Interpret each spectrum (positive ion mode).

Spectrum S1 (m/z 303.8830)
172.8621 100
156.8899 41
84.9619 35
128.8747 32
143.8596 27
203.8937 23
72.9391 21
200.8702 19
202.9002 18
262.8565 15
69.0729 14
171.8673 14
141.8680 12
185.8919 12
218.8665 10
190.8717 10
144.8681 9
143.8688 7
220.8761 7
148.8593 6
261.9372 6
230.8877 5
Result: Reads as inorganic or metal-containing ion. Retention time: 14.4 min.

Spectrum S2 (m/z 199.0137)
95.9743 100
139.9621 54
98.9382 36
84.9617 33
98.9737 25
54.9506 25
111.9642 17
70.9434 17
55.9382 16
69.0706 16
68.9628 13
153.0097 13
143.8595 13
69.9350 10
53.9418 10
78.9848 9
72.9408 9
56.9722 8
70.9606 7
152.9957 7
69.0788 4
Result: Reads as inorganic or metal-containing ion. Retention time: 14.3 min.

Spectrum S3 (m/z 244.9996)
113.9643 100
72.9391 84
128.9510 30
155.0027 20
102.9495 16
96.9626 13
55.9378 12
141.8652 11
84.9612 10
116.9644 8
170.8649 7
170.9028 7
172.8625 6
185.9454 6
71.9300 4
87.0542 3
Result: Reads as metal adduct ion. Retention time: 14.3 min.

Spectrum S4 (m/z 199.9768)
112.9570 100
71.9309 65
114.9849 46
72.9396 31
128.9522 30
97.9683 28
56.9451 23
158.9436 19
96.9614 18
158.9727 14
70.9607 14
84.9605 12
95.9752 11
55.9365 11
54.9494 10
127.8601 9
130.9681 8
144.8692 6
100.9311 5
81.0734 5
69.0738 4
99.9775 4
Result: Reads as inorganic or metal-containing ion. Retention time: 14.3 min.

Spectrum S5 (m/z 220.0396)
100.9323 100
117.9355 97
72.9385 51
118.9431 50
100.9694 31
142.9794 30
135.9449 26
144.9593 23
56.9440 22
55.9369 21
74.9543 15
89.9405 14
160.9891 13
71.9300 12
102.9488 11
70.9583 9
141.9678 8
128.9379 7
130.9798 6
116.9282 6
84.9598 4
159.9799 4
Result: Reads as inorganic or metal-containing ion. Retention time: 14.3 min.

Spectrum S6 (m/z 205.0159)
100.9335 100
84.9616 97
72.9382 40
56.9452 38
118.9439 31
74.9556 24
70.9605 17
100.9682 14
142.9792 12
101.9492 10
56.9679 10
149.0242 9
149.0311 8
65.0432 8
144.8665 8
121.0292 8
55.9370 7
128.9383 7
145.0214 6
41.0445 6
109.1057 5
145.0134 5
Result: Reads as inorganic or metal-containing ion. Retention time: 14.3 min.

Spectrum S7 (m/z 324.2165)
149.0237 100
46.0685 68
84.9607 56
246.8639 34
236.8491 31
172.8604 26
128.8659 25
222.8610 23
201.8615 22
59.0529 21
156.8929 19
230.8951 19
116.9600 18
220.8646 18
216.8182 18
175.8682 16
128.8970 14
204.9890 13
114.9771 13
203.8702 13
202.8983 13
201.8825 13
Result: Tentative composition C18H30NO4+. Much of the strong signal is not assigned to this ion. Retention time: 14.4 min.

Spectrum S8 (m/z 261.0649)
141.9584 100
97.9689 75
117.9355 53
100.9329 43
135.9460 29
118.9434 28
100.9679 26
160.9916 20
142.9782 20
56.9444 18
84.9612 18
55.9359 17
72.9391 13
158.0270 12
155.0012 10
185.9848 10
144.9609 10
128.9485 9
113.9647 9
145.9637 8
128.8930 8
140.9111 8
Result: Reads as inorganic or metal-containing ion. Retention time: 14.4 min.

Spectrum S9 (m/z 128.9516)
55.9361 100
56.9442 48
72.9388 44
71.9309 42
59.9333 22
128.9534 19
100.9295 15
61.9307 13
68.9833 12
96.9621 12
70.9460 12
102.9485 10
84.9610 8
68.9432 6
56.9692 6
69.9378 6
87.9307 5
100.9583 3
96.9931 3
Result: Reads as inorganic or metal-containing ion. Retention time: 14.3 min.

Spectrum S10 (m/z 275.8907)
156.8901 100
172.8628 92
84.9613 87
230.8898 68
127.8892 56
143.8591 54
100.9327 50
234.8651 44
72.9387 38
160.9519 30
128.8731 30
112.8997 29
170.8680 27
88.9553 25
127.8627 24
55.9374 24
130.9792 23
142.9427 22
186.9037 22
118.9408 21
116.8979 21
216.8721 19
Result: Reads as inorganic or metal-containing ion. Retention time: 14.3 min.

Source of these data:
Source given for the study: unidentified soil organisms
Instrument: TripleTOF 5600
Sample: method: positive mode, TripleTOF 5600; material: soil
Project: Nitrogen deposition soil samples
